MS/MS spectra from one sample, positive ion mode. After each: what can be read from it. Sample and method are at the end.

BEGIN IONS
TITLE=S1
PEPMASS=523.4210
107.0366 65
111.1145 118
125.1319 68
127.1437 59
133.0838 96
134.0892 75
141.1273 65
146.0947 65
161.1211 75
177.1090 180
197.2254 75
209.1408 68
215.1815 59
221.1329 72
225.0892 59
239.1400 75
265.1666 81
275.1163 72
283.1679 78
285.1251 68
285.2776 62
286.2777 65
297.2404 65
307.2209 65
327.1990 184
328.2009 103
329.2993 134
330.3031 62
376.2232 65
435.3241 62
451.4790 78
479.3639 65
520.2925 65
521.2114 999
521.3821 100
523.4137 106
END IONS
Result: Composition C28H59O8+; not identified further. A better scan would help confirm this. Some main peaks are unassigned, so the spectrum may be mixed. Retention time: 440 s.

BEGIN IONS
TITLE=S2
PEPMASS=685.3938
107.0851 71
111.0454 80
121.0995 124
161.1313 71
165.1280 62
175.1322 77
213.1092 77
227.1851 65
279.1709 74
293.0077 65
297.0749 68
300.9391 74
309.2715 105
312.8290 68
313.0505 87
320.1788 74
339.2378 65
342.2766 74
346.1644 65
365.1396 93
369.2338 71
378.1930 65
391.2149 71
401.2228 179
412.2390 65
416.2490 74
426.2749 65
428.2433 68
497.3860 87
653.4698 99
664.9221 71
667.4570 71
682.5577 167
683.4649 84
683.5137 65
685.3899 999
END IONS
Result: C37H58NaO10+; most likely C37H58O10 as [M+Na]+. No structure assigned. This ion alone may not settle the call. Retention time: 501 s.
Assigned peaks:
  107.0851 C8H11+
  161.1313 C12H17+
  165.1280 C11H17O+
  175.1322 C9H19O3+
  309.2715 C18H38NaO2+
  339.2378 C16H35O7+
  369.2338 C22H34NaO3+
  401.2228 C22H34NaO5+
  497.3860 C29H53O6+ (C8H5NaO4 lost)
  685.3899 C37H58NaO10+ precursor

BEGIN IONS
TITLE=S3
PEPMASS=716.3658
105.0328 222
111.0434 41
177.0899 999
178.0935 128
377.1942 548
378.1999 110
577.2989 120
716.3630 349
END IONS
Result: Ion formula probably C38H54NO12+. This ion alone may not settle the call. Retention time: 440 s.
Assigned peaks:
  105.0328 C7H5O+
  111.0434 C6H7O2+
  177.0899 C11H13O2+
  377.1942 C21H29O6+
  577.2989 C31H45O10+ (C7H9NO2 lost)
  716.3630 C38H54NO12+ precursor

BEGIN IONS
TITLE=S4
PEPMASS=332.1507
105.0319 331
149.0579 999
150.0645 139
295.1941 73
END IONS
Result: Likely Diethylene glycol dibenzoate, O=C(OCCOCCOC(=O)c1ccccc1)c1ccccc1 or a close isomer (C18H18O5, [M+NH4]+). Likely class: Benzene and substituted derivatives. Retention time: 530 s.
Chance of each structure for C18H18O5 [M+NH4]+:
  Diethylene glycol dibenzoate, O=C(OCCOCCOC(=O)c1ccccc1)c1ccccc1 47%
  other 53%
Assigned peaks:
  105.0319 C7H5O+
  149.0579 C9H9O2+ (C9H13NO3 lost)

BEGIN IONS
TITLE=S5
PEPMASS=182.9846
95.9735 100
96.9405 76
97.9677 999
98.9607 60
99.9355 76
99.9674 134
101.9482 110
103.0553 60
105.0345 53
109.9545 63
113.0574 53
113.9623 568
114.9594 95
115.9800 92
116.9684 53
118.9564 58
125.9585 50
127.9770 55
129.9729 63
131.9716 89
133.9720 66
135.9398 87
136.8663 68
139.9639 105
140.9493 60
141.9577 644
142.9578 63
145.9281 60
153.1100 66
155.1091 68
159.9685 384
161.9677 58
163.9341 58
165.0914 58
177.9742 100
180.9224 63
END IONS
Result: Likely inorganic or metal-containing ion. A better scan would help confirm this. Retention time: 600 s.

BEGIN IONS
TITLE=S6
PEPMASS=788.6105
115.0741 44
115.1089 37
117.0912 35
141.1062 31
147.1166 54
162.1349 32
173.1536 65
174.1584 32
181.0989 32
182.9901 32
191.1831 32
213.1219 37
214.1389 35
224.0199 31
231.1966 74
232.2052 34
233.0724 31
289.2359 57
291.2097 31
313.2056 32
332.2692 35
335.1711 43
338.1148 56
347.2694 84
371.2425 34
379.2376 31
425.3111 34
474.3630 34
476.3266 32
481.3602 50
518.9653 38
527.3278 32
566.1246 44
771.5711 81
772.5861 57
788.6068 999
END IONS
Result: Ion formula probably C40H86NO13+. This ion alone may not settle the call. Retention time: 447 s.
Assigned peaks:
  115.0741 C6H11O2+
  117.0912 C6H13O2+
  147.1166 C11H15+
  173.1536 C10H21O2+
  181.0989 C14H13+
  232.2052 C16H26N+
  289.2359 C16H33O4+
  291.2097 C22H27+
  347.2694 C26H35+
  371.2425 C20H35O6+
  771.5711 C40H83O13+ (NH3 lost)
  788.6068 C40H86NO13+ precursor

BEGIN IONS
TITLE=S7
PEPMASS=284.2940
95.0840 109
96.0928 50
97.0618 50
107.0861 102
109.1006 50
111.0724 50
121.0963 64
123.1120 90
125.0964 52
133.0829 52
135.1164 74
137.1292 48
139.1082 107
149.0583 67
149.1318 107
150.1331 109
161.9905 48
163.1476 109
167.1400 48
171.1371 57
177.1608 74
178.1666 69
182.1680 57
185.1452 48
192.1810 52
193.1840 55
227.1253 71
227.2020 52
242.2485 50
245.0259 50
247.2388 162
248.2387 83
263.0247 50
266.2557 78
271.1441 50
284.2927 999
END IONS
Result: Ion formula probably C18H38NO+. A better scan would help confirm this. Retention time: 465 s.

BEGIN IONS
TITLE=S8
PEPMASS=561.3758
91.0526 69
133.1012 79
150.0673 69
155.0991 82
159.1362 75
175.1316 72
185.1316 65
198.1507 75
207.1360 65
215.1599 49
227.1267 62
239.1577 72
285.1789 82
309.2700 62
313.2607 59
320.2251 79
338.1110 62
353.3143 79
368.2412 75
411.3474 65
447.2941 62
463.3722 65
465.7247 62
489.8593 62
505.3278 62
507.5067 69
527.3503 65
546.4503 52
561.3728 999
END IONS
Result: Ion formula probably C31H54NaO7+. This ion alone may not settle the call. Retention time: 491 s.

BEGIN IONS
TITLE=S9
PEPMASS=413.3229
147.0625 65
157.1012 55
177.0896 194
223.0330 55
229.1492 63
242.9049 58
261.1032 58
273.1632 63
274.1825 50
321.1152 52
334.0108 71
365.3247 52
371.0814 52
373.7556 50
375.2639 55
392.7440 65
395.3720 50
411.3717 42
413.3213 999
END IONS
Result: Ion formula probably C22H46NaO5+. This ion alone may not settle the call. Retention time: 445 s.

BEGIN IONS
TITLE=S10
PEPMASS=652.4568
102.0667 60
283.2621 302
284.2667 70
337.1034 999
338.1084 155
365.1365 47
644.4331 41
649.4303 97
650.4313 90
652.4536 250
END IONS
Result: Ion formula probably C31H67NNaO11+. This ion alone may not settle the call. Retention time: 438 s.

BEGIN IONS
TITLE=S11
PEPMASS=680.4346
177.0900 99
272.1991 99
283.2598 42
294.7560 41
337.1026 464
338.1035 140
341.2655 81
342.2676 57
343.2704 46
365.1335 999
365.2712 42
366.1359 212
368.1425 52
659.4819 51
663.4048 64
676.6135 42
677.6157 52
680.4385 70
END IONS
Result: C37H62NO10+; most likely C37H58O10 as [M+NH4]+. No structure assigned. A better scan would help confirm this. Retention time: 502 s.
Assigned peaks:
  177.0900 C11H13O2+
  272.1991 C18H26NO+
  283.2598 C18H35O2+
  341.2655 C20H37O4+
  663.4048 C37H59O10+ (NH3 lost)
  680.4385 C37H62NO10+ precursor

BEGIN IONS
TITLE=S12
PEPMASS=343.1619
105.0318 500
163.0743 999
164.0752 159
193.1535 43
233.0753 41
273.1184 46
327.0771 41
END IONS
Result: Ion formula probably C19H23N2O4+. A better scan would help confirm this. Retention time: 453 s.
Assigned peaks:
  105.0318 C7H5O+
  163.0743 C10H11O2+ (C9H12N2O2 lost)

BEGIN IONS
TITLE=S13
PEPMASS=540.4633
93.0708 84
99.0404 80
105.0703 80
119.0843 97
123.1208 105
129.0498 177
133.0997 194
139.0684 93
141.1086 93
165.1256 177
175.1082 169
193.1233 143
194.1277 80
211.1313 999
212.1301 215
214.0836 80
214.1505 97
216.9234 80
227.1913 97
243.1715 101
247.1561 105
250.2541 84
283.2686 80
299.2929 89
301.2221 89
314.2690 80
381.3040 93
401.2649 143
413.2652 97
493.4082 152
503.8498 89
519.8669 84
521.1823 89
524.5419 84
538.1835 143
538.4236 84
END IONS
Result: Ion formula probably C32H62NO5+. Retention time: 567 s.
Assigned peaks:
  93.0708 C7H9+
  105.0703 C8H9+
  119.0843 C9H11+
  133.0997 C10H13+
  165.1256 C11H17O+
  193.1233 C12H17O2+
  211.1313 C12H19O3+
  243.1715 C17H23O+
  250.2541 C17H32N+
  299.2929 C19H39O2+
  314.2690 C18H36NO3+

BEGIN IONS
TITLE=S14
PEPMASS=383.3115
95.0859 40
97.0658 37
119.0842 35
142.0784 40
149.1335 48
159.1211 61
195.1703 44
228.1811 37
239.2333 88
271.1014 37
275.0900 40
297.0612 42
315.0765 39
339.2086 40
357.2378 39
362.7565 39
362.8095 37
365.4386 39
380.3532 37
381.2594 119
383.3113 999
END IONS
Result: Composition C21H44NaO4+; not identified further. This ion alone may not settle the call. Retention time: 464 s.

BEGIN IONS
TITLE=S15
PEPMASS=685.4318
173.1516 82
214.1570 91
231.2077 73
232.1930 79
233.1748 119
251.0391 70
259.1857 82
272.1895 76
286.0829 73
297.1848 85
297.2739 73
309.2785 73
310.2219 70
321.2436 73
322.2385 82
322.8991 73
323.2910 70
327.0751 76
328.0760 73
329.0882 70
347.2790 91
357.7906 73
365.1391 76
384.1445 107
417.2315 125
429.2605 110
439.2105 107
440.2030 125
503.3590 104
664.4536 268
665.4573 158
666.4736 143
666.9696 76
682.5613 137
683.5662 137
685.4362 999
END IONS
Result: Ion formula probably C42H63NaO4P+. This ion alone may not settle the call. Retention time: 543 s.

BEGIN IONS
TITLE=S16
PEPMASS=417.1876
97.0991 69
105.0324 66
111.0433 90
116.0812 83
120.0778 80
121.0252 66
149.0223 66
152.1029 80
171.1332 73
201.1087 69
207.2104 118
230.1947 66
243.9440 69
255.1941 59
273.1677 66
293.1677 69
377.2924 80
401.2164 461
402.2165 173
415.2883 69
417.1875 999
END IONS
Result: Ion formula probably C21H30NaO7+. This ion alone may not settle the call. Retention time: 528 s.

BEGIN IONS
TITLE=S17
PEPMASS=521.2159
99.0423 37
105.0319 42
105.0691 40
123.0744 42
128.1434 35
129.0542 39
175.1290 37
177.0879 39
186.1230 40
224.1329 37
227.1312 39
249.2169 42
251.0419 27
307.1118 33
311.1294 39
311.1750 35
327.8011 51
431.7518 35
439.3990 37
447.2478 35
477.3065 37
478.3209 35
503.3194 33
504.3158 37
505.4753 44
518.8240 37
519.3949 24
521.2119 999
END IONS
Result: Ion formula probably C28H34NaO8+. This ion alone may not settle the call. Retention time: 529 s.

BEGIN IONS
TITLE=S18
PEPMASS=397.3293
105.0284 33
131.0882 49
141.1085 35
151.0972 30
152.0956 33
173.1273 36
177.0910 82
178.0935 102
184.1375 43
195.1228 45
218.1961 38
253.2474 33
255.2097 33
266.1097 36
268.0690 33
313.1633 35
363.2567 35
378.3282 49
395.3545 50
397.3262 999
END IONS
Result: Ion formula probably C24H45O4+. A better scan would help confirm this. Retention time: 485 s.

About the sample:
Sample origin: Homo sapiens
Acquired on: maXis
This injection: material: skin swab
Data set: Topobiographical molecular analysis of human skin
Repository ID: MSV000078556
